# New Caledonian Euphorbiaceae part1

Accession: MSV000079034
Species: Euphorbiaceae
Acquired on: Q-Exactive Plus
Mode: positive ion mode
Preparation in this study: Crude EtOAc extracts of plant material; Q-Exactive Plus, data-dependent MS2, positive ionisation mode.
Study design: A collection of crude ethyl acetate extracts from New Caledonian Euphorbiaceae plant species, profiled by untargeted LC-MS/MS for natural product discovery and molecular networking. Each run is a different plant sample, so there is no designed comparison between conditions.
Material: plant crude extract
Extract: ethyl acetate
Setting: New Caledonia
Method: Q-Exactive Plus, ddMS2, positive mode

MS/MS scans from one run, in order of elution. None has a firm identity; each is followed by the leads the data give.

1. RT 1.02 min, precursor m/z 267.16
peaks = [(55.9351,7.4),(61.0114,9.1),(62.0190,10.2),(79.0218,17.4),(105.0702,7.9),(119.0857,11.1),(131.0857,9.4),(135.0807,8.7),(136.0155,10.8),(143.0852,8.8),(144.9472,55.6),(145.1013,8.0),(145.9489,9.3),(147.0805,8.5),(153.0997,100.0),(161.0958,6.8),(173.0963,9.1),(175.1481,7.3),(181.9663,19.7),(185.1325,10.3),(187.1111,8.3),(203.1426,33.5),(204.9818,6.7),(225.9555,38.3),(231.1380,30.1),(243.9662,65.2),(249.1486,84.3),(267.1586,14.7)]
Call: Small ions: 145.1013 C11H13+, 135.0807 C9H11O+, 131.0857 C10H11+, 119.0857 C9H11+, 105.0702 C8H9+. No confident formula. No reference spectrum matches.

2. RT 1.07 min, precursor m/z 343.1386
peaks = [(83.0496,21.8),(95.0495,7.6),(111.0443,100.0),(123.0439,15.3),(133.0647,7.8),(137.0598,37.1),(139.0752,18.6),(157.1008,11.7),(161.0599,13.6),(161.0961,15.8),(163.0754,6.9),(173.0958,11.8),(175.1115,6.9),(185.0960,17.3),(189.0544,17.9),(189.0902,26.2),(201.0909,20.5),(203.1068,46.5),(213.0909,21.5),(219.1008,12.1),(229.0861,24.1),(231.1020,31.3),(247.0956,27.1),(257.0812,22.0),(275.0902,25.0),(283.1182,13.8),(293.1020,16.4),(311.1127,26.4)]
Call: Small ions: 111.0443 C6H7O2+, 95.0495 C6H7O+, 83.0496 C5H7O+. No confident formula. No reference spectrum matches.

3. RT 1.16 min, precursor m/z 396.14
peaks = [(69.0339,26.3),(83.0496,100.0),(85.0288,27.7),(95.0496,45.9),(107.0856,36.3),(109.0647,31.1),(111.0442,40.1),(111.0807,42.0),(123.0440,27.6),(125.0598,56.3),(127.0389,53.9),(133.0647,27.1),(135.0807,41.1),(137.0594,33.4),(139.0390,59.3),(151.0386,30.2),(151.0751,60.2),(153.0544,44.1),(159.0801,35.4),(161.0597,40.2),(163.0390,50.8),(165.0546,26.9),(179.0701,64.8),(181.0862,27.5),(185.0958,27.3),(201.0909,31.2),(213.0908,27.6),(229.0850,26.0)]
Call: Small ions: 139.0390 C7H7O3+, 135.0807 C9H11O+, 127.0389 C6H7O3+, 125.0598 C7H9O2+, 123.0440 C7H7O2+, 111.0807 C7H11O+, 111.0442 C6H7O2+, 109.0647 C7H9O+, 107.0856 C8H11+, 95.0496 C6H7O+, 85.0288 C4H5O2+, 83.0496 C5H7O+, 69.0339 C4H5O+. No confident formula. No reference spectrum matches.
